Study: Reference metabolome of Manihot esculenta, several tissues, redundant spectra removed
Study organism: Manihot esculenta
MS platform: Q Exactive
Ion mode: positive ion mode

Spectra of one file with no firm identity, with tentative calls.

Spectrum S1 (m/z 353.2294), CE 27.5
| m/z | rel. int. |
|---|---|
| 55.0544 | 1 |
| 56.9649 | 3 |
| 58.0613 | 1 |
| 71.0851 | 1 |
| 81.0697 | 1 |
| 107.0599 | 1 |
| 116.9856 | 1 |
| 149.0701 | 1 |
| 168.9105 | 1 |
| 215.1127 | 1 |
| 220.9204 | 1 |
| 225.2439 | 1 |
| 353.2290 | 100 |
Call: Fragments with one fitting formula: 107.0599 C6H7N2+, 81.0697 C6H9+, 71.0851 C5H11+, 55.0544 C4H7+. No confident formula. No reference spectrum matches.

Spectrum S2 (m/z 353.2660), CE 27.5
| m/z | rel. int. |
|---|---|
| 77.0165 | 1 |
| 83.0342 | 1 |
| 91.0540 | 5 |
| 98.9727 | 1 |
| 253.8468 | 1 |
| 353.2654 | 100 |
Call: Best ion formula, uncertain: C19H38NaO4+. (p = 0.54).
Assigned peaks: 353.2654: C19H38NaO4+ precursor; 91.0540: C7H7+

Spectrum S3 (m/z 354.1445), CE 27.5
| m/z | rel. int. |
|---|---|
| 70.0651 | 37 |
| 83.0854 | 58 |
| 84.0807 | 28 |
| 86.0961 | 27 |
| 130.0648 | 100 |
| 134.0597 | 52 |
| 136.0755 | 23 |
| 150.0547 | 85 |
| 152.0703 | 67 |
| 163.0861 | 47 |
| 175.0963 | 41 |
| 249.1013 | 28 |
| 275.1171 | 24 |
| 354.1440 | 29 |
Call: Ion C19H20N3O4+, likely [M+H]+ of C19H19N3O4; structure open. (p = 0.84).
Possible structures for C19H19N3O4 [M+H]+ (probability): Cc1ncc(CO)c(C2NC(C(=O)O)Cc3c2[nH]c2ccccc32)c1O: 0.46; Cc1ncc(CO)c(C=NC(Cc2c[nH]c3ccccc23)C(=O)O)c1O: 0.09; O=C(O)C1=CC(=CC=NC(Cc2c[nH]c3ccccc23)C(=O)O)CCN1: 0.03; not listed: 0.42
Assigned peaks: 354.1440: C19H20N3O4+ precursor; 275.1171: C18H15N2O+ (CH5NO3 lost); 249.1013: C16H13N2O+ (C3H7NO3 lost); 163.0861: C9H11N2O+ (C10H9NO3 lost); 152.0703: C8H10NO2+; 150.0547: C8H8NO2+; 136.0755: C8H10NO+; 134.0597: C8H8NO+; 130.0648: C9H8N+; 86.0961: C5H12N+; 84.0807: C5H10N+; 83.0854: C6H11+; 70.0651: C4H8N+
